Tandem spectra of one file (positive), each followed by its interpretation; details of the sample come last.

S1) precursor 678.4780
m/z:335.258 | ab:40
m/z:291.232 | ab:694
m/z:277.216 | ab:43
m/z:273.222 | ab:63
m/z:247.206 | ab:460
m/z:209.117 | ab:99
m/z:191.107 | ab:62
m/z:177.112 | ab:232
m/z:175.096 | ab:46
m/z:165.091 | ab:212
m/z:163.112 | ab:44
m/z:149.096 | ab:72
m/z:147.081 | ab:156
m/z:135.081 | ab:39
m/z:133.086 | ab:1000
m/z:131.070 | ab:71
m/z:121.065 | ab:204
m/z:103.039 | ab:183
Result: [M+NH4]+ of C35H64O11; a weak lead is CCCCCCCCCc1ccc(OCCOCCOCCOCCOCCOCCOCCOCCOCCOCCO)cc1 or something close to it. This scan alone may not settle the call. Estimated probability 0.51. Retention 972 s.
Fragment ions: 103.039 C4H7O3+ | 121.065 C8H9O+ | 131.070 C6H11O3+ | 133.086 C6H13O3+ | 147.081 C10H11O+ | 149.096 C10H13O+ | 163.112 C11H15O+ | 165.091 C10H13O2+ | 175.096 C8H15O4+ | 177.112 C8H17O4+ | 191.107 C12H15O2+ | 209.117 C12H17O3+ | 247.206 C17H27O+ | 273.222 C19H29O+ | 277.216 C18H29O2+ | 291.232 C19H31O2+
Ranked candidates for C35H64O11 [M+NH4]+: CCCCCCCCCc1ccc(OCCOCCOCCOCCOCCOCCOCCOCCOCCOCCO)cc1 (0.27) | CC(C)CC(C)CC(C)c1ccc(OCCOCCOCCOCCOCCOCCOCCOCCOCCOCCO)cc1 (0.05) | CCC(C)CCC(CC)c1ccc(OCCOCCOCCOCCOCCOCCOCCOCCOCCOCCO)cc1 (0.05) | CCCCCCC(C)(C)c1ccc(OCCOCCOCCOCCOCCOCCOCCOCCOCCOCCO)cc1 (0.03) | none of these (0.60)

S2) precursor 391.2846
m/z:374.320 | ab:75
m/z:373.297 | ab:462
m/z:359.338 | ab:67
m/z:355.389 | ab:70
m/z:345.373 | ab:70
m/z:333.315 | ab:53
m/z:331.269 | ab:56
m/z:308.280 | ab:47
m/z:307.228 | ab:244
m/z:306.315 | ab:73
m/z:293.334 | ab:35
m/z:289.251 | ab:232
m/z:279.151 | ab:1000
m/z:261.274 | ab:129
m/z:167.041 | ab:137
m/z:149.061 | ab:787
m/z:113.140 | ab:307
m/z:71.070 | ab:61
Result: Ion formula probably C24H39O4+. This scan alone may not settle the call. Some main peaks are unassigned, so the spectrum may be mixed. Retention 932 s.

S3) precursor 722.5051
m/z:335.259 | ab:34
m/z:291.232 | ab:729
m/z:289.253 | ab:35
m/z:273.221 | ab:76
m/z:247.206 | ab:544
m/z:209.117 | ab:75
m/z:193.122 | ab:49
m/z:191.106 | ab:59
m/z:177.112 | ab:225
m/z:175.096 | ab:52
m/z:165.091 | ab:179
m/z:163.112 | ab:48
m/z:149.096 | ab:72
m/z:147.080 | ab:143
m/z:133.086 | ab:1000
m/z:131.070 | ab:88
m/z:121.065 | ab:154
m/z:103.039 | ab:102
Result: [M+NH4]+ of C37H68O12; a weak lead is CCCCCCCCCc1ccc(OCCOCCOCCOCCOCCOCCOCCOCCOCCOCCOCCO)cc1 or something close to it. Estimated probability 0.53. Retention 945 s.
Fragment ions: 103.039 C4H7O3+ | 121.065 C8H9O+ | 131.070 C6H11O3+ | 133.086 C6H13O3+ | 147.080 C10H11O+ | 149.096 C10H13O+ | 163.112 C11H15O+ | 165.091 C10H13O2+ | 175.096 C8H15O4+ | 177.112 C8H17O4+ | 191.106 C12H15O2+ | 193.122 C12H17O2+ | 209.117 C12H17O3+ | 247.206 C17H27O+ | 273.221 C19H29O+ | 291.232 C19H31O2+
Ranked candidates for C37H68O12 [M+NH4]+: CCCCCCCCCc1ccc(OCCOCCOCCOCCOCCOCCOCCOCCOCCOCCOCCO)cc1 (0.28) | CCCCCCC(C)(C)c1ccc(OCCOCCOCCOCCOCCOCCOCCOCCOCCOCCOCCO)cc1 (0.05) | CCC(C)CCC(CC)c1ccc(OCCOCCOCCOCCOCCOCCOCCOCCOCCOCCOCCO)cc1 (0.05) | CCCCCC(C)(CC)c1ccc(OCCOCCOCCOCCOCCOCCOCCOCCOCCOCCOCCO)cc1 (0.04) | none of these (0.58)

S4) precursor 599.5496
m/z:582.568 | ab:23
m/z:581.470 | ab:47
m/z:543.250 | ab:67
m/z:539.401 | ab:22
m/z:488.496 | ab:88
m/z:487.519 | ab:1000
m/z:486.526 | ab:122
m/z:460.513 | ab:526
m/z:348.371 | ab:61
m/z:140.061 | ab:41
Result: Ion formula probably C35H67N8+. This scan alone may not settle the call. Retention 927 s.

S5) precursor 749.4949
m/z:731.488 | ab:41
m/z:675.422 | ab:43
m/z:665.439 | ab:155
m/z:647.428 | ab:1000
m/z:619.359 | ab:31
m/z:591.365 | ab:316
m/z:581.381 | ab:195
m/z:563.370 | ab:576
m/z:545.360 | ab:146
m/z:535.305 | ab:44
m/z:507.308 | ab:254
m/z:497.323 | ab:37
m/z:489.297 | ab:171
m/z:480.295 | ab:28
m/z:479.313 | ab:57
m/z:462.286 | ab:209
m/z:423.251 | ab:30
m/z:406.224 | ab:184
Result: Candidate ion formulas, none certain: C39H74O11P+ 0.38; C41H69N2O10+ 0.10. Retention 967 s.

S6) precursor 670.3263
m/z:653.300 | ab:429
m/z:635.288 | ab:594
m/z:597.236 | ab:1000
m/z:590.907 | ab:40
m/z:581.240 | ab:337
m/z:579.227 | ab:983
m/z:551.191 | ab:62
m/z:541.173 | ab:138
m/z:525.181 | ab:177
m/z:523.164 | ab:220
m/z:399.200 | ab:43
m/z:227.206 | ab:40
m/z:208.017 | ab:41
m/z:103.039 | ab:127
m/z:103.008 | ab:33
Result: Mass differences fit NH3 to 653.300, H2O + NH3 to 635.288. Retention 973 s.

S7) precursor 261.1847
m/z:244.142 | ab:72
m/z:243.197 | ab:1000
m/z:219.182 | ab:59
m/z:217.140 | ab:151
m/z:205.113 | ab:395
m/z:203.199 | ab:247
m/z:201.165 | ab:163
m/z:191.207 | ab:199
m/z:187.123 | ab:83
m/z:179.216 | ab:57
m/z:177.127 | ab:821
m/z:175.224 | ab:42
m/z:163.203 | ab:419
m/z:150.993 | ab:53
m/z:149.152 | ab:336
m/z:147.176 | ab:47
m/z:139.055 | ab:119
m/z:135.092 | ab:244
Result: Ion formula probably C17H25O2+. This scan alone may not settle the call. Some main peaks are unassigned, so the spectrum may be mixed. Retention 977 s.

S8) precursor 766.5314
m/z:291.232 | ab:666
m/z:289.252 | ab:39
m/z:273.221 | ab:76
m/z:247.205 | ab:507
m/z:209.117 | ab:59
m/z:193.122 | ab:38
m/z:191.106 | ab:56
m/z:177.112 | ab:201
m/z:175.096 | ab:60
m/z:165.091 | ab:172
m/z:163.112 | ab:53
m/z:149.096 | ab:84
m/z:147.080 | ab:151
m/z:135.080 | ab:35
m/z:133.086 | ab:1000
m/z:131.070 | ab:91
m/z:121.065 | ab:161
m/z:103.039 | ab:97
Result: [M+NH4]+ of C39H72O13; a weak lead is CCCCCCCCCc1ccc(OCCOCCOCCOCCOCCOCCOCCOCCOCCOCCOCCOCCO)cc1 or something close to it. Likely class: Phenol ethers. Estimated probability 0.53. Retention 938 s.
Fragment ions: 103.039 C4H7O3+ | 121.065 C8H9O+ | 131.070 C6H11O3+ | 133.086 C6H13O3+ | 147.080 C10H11O+ | 149.096 C10H13O+ | 163.112 C11H15O+ | 165.091 C10H13O2+ | 175.096 C8H15O4+ | 177.112 C8H17O4+ | 191.106 C12H15O2+ | 209.117 C12H17O3+ | 247.205 C17H27O+ | 273.221 C19H29O+ | 291.232 C19H31O2+
Ranked candidates for C39H72O13 [M+NH4]+: CCCCCCCCCc1ccc(OCCOCCOCCOCCOCCOCCOCCOCCOCCOCCOCCOCCO)cc1 (0.25) | CCC(C)CCC(CC)c1ccc(OCCOCCOCCOCCOCCOCCOCCOCCOCCOCCOCCOCCO)cc1 (0.04) | CCCCCCC(C)(C)c1ccc(OCCOCCOCCOCCOCCOCCOCCOCCOCCOCCOCCOCCO)cc1 (0.03) | none of these (0.68)

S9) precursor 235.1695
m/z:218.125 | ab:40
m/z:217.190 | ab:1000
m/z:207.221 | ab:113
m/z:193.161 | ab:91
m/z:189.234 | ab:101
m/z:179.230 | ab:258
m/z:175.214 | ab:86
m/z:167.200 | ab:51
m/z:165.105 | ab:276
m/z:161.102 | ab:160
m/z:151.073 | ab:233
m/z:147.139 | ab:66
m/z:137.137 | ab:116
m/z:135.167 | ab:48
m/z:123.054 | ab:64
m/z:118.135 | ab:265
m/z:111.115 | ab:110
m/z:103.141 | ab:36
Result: Ion formula probably C15H23O2+. This scan alone may not settle the call. Some main peaks are unassigned, so the spectrum may be mixed. Retention 959 s.

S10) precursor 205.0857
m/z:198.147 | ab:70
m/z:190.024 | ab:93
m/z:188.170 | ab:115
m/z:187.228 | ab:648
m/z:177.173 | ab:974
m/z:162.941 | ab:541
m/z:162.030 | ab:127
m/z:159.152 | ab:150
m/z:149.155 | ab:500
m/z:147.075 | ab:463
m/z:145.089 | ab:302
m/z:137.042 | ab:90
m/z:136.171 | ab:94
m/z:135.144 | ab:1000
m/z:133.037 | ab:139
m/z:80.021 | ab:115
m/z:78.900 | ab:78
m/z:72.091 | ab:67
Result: Ion formula probably C12H13O3+. This scan alone may not settle the call. Some main peaks are unassigned, so the spectrum may be mixed. Retention 976 s.

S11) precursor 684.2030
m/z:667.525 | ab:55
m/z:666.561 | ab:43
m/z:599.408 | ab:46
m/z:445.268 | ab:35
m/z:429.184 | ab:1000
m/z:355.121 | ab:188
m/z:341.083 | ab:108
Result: Likely siloxane background ion. This scan alone may not settle the call. Estimated probability 0.93. Retention 953 s.

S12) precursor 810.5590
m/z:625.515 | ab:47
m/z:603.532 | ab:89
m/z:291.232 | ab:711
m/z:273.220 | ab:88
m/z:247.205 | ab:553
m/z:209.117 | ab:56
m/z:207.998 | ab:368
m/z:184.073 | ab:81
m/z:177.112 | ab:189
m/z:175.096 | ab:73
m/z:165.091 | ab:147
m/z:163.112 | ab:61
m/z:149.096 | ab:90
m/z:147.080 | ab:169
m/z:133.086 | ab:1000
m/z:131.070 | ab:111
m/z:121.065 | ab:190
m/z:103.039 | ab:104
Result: [M+NH4]+ of C41H76O14; a weak lead is CCCCCCCCCc1ccc(OCCOCCOCCOCCOCCOCCOCCOCCOCCOCCOCCOCCOCCO)cc1 or something close to it. Estimated probability 0.52. Retention 929 s.
Fragment ions: 103.039 C4H7O3+ | 121.065 C8H9O+ | 131.070 C6H11O3+ | 133.086 C6H13O3+ | 147.080 C10H11O+ | 149.096 C10H13O+ | 163.112 C11H15O+ | 165.091 C10H13O2+ | 175.096 C8H15O4+ | 177.112 C8H17O4+ | 209.117 C12H17O3+ | 247.205 C17H27O+ | 273.220 C19H29O+ | 291.232 C19H31O2+ | 603.532 C39H71O4+
Ranked candidates for C41H76O14 [M+NH4]+: CCCCCCCCCc1ccc(OCCOCCOCCOCCOCCOCCOCCOCCOCCOCCOCCOCCOCCO)cc1 (0.27) | CCC(C)CCC(CC)c1ccc(OCCOCCOCCOCCOCCOCCOCCOCCOCCOCCOCCOCCOCCO)cc1 (0.06) | CCCCCCC(C)(C)c1ccc(OCCOCCOCCOCCOCCOCCOCCOCCOCCOCCOCCOCCOCCO)cc1 (0.05) | CCCCCC(C)(CC)c1ccc(OCCOCCOCCOCCOCCOCCOCCOCCOCCOCCOCCOCCOCCO)cc1 (0.04) | none of these (0.58)

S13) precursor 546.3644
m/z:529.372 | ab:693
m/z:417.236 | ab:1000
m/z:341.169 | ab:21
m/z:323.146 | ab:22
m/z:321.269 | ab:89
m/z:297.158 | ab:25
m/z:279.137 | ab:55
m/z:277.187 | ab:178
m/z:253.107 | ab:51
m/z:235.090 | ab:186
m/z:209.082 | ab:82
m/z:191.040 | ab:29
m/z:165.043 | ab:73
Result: Composition C28H52NO9+; not identified further. Likely class: Benzene and substituted derivatives. This scan alone may not settle the call. Estimated probability 0.98. Retention 963 s.
Fragment ions: 209.082 C11H13O4+ | 253.107 C13H17O5+ | 279.137 C19H19O2+

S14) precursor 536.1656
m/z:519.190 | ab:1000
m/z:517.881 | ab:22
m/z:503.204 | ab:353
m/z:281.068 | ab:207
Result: Likely siloxane background ion. This scan alone may not settle the call. Estimated probability 0.93. Retention 941 s.

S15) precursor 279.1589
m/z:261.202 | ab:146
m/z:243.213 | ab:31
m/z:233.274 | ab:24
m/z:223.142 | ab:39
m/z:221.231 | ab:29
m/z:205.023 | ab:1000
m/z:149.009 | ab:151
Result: Composition C16H23O4+; not identified further. This scan alone may not settle the call. Some main peaks are unassigned, so the spectrum may be mixed. Retention 972 s.

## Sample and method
Species: Homo sapiens
Mass spectrometer: LTQ Orbitrap Velos
Study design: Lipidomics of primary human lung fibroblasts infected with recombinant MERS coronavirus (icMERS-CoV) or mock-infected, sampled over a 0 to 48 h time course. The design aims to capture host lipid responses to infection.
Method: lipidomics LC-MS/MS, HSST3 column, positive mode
Time: 48 h
Treatment: mock infection (control)
Material: primary lung fibroblasts
Data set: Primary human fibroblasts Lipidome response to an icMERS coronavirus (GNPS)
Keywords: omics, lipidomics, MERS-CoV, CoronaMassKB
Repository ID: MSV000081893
